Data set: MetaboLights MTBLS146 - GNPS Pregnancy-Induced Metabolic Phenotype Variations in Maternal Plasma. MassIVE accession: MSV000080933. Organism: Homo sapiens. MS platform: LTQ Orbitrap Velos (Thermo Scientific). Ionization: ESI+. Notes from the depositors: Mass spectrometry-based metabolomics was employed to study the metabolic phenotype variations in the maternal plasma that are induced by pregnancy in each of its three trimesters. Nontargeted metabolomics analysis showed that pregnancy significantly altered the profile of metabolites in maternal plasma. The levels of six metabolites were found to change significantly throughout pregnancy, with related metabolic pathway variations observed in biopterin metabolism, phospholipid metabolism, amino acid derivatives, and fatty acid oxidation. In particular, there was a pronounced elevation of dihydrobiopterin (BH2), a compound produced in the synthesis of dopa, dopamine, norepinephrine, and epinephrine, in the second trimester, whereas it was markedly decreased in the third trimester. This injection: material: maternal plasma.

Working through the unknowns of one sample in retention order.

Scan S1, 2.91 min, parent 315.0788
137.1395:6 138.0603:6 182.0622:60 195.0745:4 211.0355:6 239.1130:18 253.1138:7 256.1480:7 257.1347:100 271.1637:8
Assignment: Ion formula probably C10H16N2NaO8+. This scan alone may not settle the call. Much of the strong signal is not assigned to this ion.

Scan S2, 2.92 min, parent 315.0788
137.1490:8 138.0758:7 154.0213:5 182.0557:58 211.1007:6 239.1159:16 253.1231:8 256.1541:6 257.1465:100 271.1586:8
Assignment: Ion formula probably C10H16N2NaO8+. This scan alone may not settle the call. Much of the strong signal is not assigned to this ion.

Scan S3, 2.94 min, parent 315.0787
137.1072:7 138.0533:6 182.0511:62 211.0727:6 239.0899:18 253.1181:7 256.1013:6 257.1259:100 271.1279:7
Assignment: Ion formula probably C10H16N2NaO8+. This scan alone may not settle the call. Much of the strong signal is not assigned to this ion.

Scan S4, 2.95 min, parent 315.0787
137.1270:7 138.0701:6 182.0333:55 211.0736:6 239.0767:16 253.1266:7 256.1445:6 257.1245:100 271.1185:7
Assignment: Ion formula probably C10H16N2NaO8+. This scan alone may not settle the call. Much of the strong signal is not assigned to this ion.

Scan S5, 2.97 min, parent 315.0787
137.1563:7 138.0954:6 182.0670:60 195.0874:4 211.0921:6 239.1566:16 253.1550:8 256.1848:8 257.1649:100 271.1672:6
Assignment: Ion formula probably C10H16N2NaO8+. This scan alone may not settle the call. Much of the strong signal is not assigned to this ion.

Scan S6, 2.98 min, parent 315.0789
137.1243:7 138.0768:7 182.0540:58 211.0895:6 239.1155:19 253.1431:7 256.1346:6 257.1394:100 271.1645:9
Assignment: Ion formula probably C10H16N2NaO8+. This scan alone may not settle the call. Much of the strong signal is not assigned to this ion.

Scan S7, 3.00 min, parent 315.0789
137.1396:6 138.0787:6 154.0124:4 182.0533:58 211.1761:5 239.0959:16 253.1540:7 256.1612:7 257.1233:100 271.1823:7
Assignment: Ion formula probably C10H16N2NaO8+. This scan alone may not settle the call. Much of the strong signal is not assigned to this ion.

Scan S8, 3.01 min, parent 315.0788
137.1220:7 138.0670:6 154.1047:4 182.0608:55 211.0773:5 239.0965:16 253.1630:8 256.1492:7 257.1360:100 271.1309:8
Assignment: Ion formula probably C10H16N2NaO8+. This scan alone may not settle the call. Much of the strong signal is not assigned to this ion.
